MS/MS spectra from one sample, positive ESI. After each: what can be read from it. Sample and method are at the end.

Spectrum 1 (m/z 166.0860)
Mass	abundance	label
77.0395	4
91.0560	8
93.0714	12
102.0515	2
103.0550	97	C8H7+ (CH5NO2 lost)
104.0573	11
118.0648	3
119.0720	2
120.0810	100	C8H10N+ phenylalanine immonium
121.0854	15
-> Likely Phenylalanine, NC(Cc1ccccc1)C(=O)O (C9H11NO2, [M+H]+). Class: Carboxylic acids and derivatives. This scan alone may not settle the call. Confidence 0.89. RT 0.4 min.
Structure candidates for C9H11NO2 [M+H]+, most likely first: Phenylalanine, NC(Cc1ccccc1)C(=O)O: 89%; other: 11%

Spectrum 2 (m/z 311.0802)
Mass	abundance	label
92.0505	11
108.0446	45	C6H6NO+
154.0604	15	C6H8N3O2+ (*Nc1cc(OC)nc(OC)n1)
156.0109	27	C6H6NO2S+ (*S(=O)(=O)c1ccc(N)cc1)
156.0762	100	C6H10N3O2+ (*Nc1cc(OC)nc(OC)n1)
157.0789	8
173.0580	16	C9H7N3O+•
230.0802	7
245.1028	13	C12H13N4O2+ (H2O2S lost)
311.0794	12	C12H15N4O4S+ (precursor)
-> Likely Sulfadimethoxine, COc1cc(NS(=O)(=O)c2ccc(N)cc2)nc(OC)n1 (C12H14N4O4S, [M+H]+). Class: Benzene and substituted derivatives. Confidence 0.79. RT 3.8 min.
Structure candidates for C12H14N4O4S [M+H]+, most likely first: Sulfadimethoxine, COc1cc(NS(=O)(=O)c2ccc(N)cc2)nc(OC)n1: 79%; sulphamoprine, COc1cc(OC)nc(NS(=O)(=O)c2ccc(N)cc2)n1: 9%; Sulfadoxine, COc1ncnc(NS(=O)(=O)c2ccc(N)cc2)c1OC: 5%; other: 7%

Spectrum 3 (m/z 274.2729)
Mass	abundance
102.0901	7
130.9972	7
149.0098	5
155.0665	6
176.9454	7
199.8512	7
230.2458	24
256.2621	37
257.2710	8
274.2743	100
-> Tentative composition C16H36NO2+. RT 5.2 min.

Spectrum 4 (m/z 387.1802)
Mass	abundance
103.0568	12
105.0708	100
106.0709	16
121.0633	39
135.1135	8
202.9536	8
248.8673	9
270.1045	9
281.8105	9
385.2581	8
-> Ion formula C22H27O6+; adduct and structure open. This scan alone may not settle the call. RT 5.2 min.

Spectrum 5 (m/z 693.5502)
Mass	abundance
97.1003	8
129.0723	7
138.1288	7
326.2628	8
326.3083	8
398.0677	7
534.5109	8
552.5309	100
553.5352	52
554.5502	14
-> Losses from the precursor: C2H8NO4P to 552.5309. Fragments with one fitting formula: 97.1003 C7H13+. No confident formula. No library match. RT 6.7 min.

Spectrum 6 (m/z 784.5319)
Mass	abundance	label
97.0300	7
102.0569	9
175.0300	7
184.0722	9	C5H15NO4P+
312.2921	8
506.4925	17	C33H64NO2+
524.5031	100	C33H66NO3+
525.5074	42
526.5175	6	C33H68NO3+
683.8699	7
-> A weak lead: PI-Cer 33:0;O3, C39H78NO12P, [M+H]+. Confidence 0.59. RT 7.5 min.

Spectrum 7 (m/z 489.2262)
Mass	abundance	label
93.0710	5
103.0515	5
104.0616	4
105.0704	100	C8H9+
106.0742	7
119.0510	12
121.0652	26	C8H9O+
193.0828	8
249.1121	14	C14H17O4+
436.7931	4
-> Tentative composition C30H33O6+. Another ion of the same compound would help confirm this. Confidence 0.83. RT 7.5 min.

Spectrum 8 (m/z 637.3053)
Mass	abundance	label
163.0181	6
203.0876	5
337.0241	43
393.0858	46	C15H23O8P2+
525.1784	37	C25H35O8P2+
526.1848	6
581.2429	100	C29H43O8P2+ (C4H8 lost)
582.2440	38
583.2374	9
637.3019	25	C33H51O8P2+ (precursor)
-> Tentative composition C33H51O8P2+. Confidence 0.58. RT 8.1 min.
Structure candidates for C33H50O8P2 [M+H]+, most likely first: CC(C)(C)c1ccc(OP2(=O)OCC3(CO2)COP(=O)(Oc2ccc(C(C)(C)C)cc2C(C)(C)C)OC3)c(C(C)(C)C)c1: 47%; other: 53%

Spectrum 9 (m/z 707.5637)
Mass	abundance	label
242.0079	6
340.3260	16
341.3233	7
396.2847	6	C19H43NO5P+
548.5417	10	C36H70NO2+
549.5382	7
566.5483	100	C36H72NO3+
567.5541	33
568.5613	15
622.0168	7
-> Likely the lipid PE-Cer 36:0;O3 (C38H79N2O7P, [M+H]+). Confidence 0.87. RT 8.1 min.

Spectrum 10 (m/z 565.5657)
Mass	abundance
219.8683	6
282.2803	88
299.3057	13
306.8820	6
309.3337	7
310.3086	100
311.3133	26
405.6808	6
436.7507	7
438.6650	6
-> Ion formula C36H73N2O2+; adduct and structure open. This scan alone may not settle the call. RT 8.9 min.

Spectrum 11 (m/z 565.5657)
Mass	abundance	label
174.1181	7
281.2994	13
282.2782	100	C18H36NO+
283.2848	17
284.2759	10
299.3085	8
309.3198	11
310.3109	76	C20H40NO+
311.3162	15
327.3400	22
-> Likely N-[2-(hexadecanoylamino)ethyl]octadecanamide, CCCCCCCCCCCCCCCCCC(=O)NCCNC(=O)CCCCCCCCCCCCCCC or a close isomer (C36H72N2O2, [M+H]+). Class: Fatty Acyls. This scan alone may not settle the call. Confidence 0.74. RT 9.0 min.
Structure candidates for C36H72N2O2 [M+H]+, most likely first: N-[2-(hexadecanoylamino)ethyl]octadecanamide, CCCCCCCCCCCCCCCCCC(=O)NCCNC(=O)CCCCCCCCCCCCCCC: 74%; other: 26%

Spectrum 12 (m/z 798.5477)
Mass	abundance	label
184.0737	9	C5H15NO4P+
204.0816	6
264.2608	8
282.2787	8	C18H36NO+
467.0872	8
518.4905	9	C34H64NO2+
536.5066	15
538.5186	100	C34H68NO3+
539.5201	42
540.5273	13
-> Likely the lipid PI-Cer 34:0;O3 (C40H80NO12P, [M+H]+). Confidence 0.76. RT 9.0 min.

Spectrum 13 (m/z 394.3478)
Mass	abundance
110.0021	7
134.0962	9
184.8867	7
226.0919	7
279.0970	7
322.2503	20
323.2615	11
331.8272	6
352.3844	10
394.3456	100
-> Ion formula C28H44N+; adduct and structure open. This scan alone may not settle the call. RT 9.7 min.

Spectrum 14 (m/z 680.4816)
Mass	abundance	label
439.2038	43	C26H32O4P+
440.2021	11
495.2676	100	C30H40O4P+
496.2708	14
497.2615	13
551.3292	81	C34H48O4P+
552.3326	27
607.3867	62
608.3896	29
663.4469	33
-> Likely Tris(2,4-di-tert-butylphenyl)phosphate, CC(C)(C)c1ccc(OP(=O)(Oc2ccc(C(C)(C)C)cc2C(C)(C)C)Oc2ccc(C(C)(C)C)cc2C(C)(C)C)c(C(C)(C)C)c1 (C42H63O4P, [M+NH4]+). Class: Organic phosphoric acids and derivatives. Confidence 0.82. RT 10.8 min.
Structure candidates for C42H63O4P [M+NH4]+, most likely first: Tris(2,4-di-tert-butylphenyl)phosphate, CC(C)(C)c1ccc(OP(=O)(Oc2ccc(C(C)(C)C)cc2C(C)(C)C)Oc2ccc(C(C)(C)C)cc2C(C)(C)C)c(C(C)(C)C)c1: 82%; other: 18%

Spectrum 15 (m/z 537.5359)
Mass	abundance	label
195.0935	2
254.2544	2
255.2482	2
281.2951	14	C18H37N2+
282.2790	100	C18H36NO+
283.2782	14
299.3017	15
300.3074	6
310.3049	2
537.5392	2	C34H69N2O2+ (precursor)
-> C34H69N2O2+; most likely C34H68N2O2 as [M+H]+. No structure assigned. This scan alone may not settle the call. Confidence 0.93. RT 11.2 min.
Structure candidates for C34H68N2O2 [M+H]+, most likely first: N-[2-(hexadecanoylamino)ethyl]hexadecanamide, CCCCCCCCCCCCCCCC(=O)NCCNC(=O)CCCCCCCCCCCCCCC: 45%; other: 55%

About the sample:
Sample origin: Mus musculus
Mass spectrometer: impact
This injection: extract: methanol-water (1:1); health: healthy; material: caecum tissue; method: C18 RP-UHPLC, Bruker Maxis Impact, positive ESI
Project: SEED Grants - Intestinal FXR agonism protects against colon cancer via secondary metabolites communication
Tags: SEED Grants, Mouse, GNPS, Metabolomics
